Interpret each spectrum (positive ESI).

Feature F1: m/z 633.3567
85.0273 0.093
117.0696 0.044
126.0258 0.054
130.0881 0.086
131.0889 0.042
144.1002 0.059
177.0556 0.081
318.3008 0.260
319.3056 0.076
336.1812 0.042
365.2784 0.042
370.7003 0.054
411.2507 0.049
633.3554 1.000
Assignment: Small ions: 117.0696 C9H9+. No formula scored well. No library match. tR 6.6 min.

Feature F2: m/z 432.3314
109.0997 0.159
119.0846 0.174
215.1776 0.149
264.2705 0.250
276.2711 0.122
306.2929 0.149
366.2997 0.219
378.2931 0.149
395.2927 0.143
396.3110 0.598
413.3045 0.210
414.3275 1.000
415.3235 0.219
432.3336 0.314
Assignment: Ion formula probably C23H46NO6+. The call may need more than this one scan. tR 6.6 min.

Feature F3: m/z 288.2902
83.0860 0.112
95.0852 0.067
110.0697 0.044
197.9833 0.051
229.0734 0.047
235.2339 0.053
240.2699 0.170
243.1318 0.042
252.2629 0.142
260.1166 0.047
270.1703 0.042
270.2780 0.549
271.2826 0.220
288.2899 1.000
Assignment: The ion is C17H38NO2+. A better scan would help confirm this. tR 6.7 min.
Peaks: 83.0860 C6H11+ | 95.0852 C7H11+ | 270.2780 C17H36NO+ | 288.2899 C17H38NO2+ precursor

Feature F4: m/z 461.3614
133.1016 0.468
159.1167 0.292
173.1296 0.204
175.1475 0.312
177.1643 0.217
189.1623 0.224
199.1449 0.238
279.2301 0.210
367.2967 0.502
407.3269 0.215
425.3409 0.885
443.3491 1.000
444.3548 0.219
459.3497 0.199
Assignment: Likely formula C29H48O4 ([M+H]+, ion C29H49O4+). tR 6.7 min.

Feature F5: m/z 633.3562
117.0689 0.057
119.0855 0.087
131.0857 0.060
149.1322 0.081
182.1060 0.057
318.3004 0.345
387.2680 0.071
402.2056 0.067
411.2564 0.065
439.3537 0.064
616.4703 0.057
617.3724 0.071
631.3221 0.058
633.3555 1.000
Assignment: Small ions: 149.1322 C11H17+, 131.0857 C10H11+, 119.0855 C9H11+. No formula scored well. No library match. tR 6.7 min.

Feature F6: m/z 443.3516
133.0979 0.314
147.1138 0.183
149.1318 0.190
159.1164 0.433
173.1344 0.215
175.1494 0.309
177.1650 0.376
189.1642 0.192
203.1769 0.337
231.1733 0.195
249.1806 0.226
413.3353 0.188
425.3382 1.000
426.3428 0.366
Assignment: Small ions: 159.1164 C12H15+, 149.1318 C11H17+. No formula scored well. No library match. tR 6.7 min.

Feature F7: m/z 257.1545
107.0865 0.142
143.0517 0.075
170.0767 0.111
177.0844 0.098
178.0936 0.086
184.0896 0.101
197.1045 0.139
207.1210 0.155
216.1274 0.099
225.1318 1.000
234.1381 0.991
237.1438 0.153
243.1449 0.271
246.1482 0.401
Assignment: No formula scored well. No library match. tR 6.7 min.

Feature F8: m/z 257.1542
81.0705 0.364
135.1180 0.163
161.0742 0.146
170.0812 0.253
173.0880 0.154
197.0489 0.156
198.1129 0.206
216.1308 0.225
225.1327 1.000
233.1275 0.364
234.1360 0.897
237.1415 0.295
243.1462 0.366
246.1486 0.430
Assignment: No formula scored well. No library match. tR 6.8 min.

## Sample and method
Source: Mus musculus
Mass spectrometer: maXis
Preparation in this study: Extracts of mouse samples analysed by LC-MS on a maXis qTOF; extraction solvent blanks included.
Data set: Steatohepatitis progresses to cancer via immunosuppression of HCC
Tags: HCC, NAFLD, NASH
Accession: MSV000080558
